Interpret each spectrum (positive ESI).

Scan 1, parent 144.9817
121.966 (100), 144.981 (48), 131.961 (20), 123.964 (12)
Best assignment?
Likely inorganic or metal-containing ion. Estimated probability 0.80. Retention time: 415 s.

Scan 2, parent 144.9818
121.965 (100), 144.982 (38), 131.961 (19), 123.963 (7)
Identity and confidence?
Likely inorganic or metal-containing ion. Estimated probability 0.80. Retention time: 416 s.

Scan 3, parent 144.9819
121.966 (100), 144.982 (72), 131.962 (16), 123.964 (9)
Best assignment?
Likely inorganic or metal-containing ion. Estimated probability 0.80. Retention time: 417 s.

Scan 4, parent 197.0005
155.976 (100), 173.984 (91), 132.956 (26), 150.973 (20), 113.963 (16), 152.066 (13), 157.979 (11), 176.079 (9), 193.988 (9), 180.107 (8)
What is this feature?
Likely inorganic or metal-containing ion. Estimated probability 0.80. Retention time: 418 s.

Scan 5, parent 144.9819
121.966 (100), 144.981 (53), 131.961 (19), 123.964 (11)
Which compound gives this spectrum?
Likely inorganic or metal-containing ion. Estimated probability 0.80. Retention time: 418 s.

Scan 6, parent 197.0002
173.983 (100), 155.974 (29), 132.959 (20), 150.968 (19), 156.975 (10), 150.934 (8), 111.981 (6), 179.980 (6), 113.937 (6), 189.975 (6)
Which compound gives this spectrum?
Likely inorganic or metal-containing ion. Estimated probability 0.80. Retention time: 419 s.

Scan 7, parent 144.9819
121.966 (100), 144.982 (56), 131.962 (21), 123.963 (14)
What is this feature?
Likely inorganic or metal-containing ion. Estimated probability 0.80. Retention time: 419 s.

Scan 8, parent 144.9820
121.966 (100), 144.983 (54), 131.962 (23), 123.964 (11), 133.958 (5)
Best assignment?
Likely inorganic or metal-containing ion. Estimated probability 0.80. Retention time: 420 s.

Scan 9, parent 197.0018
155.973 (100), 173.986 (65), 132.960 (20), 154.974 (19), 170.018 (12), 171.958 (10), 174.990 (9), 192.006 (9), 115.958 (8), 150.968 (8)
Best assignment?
Likely inorganic or metal-containing ion. Estimated probability 0.80. Retention time: 420 s.

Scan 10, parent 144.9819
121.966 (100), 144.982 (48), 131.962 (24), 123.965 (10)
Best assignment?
Likely inorganic or metal-containing ion. Estimated probability 0.80. Retention time: 420 s.

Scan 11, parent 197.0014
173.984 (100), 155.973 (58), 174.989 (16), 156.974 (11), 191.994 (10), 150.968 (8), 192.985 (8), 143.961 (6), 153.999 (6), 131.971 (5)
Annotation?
Likely inorganic or metal-containing ion. Estimated probability 0.80. Retention time: 421 s.

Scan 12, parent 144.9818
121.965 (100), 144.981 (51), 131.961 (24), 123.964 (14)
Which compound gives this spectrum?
Likely inorganic or metal-containing ion. Estimated probability 0.80. Retention time: 421 s.

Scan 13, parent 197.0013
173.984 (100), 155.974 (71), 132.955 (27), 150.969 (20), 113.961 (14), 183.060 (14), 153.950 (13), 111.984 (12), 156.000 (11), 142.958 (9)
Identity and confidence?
Likely inorganic or metal-containing ion. Estimated probability 0.80. Retention time: 422 s.

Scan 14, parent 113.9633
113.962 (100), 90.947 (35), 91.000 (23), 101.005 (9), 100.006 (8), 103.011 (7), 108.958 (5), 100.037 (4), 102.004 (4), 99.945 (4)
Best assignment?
Likely inorganic or metal-containing ion. This scan alone may not settle the call. Estimated probability 0.64. Retention time: 422 s.

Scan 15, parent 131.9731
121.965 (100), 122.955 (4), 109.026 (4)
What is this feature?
Likely inorganic or metal-containing ion. Estimated probability 0.80. Retention time: 422 s.

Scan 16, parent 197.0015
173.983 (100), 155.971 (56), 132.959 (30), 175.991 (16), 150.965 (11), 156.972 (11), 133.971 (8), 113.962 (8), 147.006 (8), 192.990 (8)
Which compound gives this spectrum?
Likely inorganic or metal-containing ion. Estimated probability 0.80. Retention time: 423 s.

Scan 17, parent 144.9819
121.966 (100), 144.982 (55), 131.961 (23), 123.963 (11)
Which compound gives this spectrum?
Likely inorganic or metal-containing ion. Estimated probability 0.80. Retention time: 423 s.

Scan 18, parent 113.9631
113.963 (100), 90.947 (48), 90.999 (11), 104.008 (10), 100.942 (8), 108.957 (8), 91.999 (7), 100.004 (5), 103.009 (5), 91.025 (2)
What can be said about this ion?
Likely inorganic or metal-containing ion. This scan alone may not settle the call. Estimated probability 0.60. Retention time: 423 s.

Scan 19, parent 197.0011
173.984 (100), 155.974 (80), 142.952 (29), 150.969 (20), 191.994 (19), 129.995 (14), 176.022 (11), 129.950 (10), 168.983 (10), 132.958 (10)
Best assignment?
Likely inorganic or metal-containing ion. Estimated probability 0.80. Retention time: 424 s.

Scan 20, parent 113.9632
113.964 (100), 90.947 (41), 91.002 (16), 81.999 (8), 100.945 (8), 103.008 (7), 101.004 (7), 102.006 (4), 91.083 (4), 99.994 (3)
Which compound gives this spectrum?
Likely inorganic or metal-containing ion. This scan alone may not settle the call. Estimated probability 0.62. Retention time: 424 s.

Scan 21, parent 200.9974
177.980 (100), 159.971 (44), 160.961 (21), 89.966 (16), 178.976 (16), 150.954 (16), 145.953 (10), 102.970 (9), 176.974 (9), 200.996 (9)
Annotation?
Likely inorganic or metal-containing ion. This scan alone may not settle the call. Estimated probability 0.68. Retention time: 425 s.

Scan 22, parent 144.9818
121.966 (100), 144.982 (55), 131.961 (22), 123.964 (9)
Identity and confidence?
Likely inorganic or metal-containing ion. Estimated probability 0.80. Retention time: 425 s.

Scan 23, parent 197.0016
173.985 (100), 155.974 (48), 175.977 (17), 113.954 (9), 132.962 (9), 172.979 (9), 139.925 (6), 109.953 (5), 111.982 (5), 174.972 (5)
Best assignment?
Likely inorganic or metal-containing ion. Estimated probability 0.80. Retention time: 426 s.

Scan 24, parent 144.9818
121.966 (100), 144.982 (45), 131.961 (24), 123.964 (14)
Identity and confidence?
Likely inorganic or metal-containing ion. Estimated probability 0.80. Retention time: 426 s.

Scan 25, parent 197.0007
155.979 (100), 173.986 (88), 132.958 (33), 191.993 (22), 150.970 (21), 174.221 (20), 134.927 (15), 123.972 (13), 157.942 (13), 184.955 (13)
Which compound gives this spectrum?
Likely inorganic or metal-containing ion. Estimated probability 0.80. Retention time: 427 s.

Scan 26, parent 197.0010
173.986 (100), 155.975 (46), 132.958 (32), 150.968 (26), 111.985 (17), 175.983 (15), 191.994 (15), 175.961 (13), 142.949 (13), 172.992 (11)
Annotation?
Likely inorganic or metal-containing ion. Estimated probability 0.80. Retention time: 428 s.

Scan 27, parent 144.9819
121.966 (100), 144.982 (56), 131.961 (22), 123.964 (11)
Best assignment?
Likely inorganic or metal-containing ion. Estimated probability 0.80. Retention time: 428 s.

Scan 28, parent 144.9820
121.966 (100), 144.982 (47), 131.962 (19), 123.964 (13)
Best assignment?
Likely inorganic or metal-containing ion. Estimated probability 0.80. Retention time: 429 s.

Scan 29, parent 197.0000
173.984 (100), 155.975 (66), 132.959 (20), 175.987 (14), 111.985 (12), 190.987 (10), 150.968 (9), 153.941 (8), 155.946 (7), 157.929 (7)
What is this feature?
Likely inorganic or metal-containing ion. Estimated probability 0.80. Retention time: 430 s.

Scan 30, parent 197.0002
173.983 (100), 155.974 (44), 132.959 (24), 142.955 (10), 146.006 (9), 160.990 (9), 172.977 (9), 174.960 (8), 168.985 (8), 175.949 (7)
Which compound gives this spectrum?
Likely inorganic or metal-containing ion. Estimated probability 0.80. Retention time: 431 s.

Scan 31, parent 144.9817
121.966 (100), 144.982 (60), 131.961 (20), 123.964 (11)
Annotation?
Likely inorganic or metal-containing ion. Estimated probability 0.80. Retention time: 431 s.

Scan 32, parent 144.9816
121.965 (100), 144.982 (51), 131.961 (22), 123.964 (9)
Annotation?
Likely inorganic or metal-containing ion. Estimated probability 0.80. Retention time: 432 s.

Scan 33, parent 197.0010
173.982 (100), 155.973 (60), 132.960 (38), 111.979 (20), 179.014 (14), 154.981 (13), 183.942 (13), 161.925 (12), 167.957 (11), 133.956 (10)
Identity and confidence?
Likely inorganic or metal-containing ion. Estimated probability 0.80. Retention time: 433 s.

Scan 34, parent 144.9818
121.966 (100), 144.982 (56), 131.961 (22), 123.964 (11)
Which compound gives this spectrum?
Likely inorganic or metal-containing ion. Estimated probability 0.80. Retention time: 433 s.

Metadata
Source: Citrus sinensis
MS platform: maXis 4G
Sample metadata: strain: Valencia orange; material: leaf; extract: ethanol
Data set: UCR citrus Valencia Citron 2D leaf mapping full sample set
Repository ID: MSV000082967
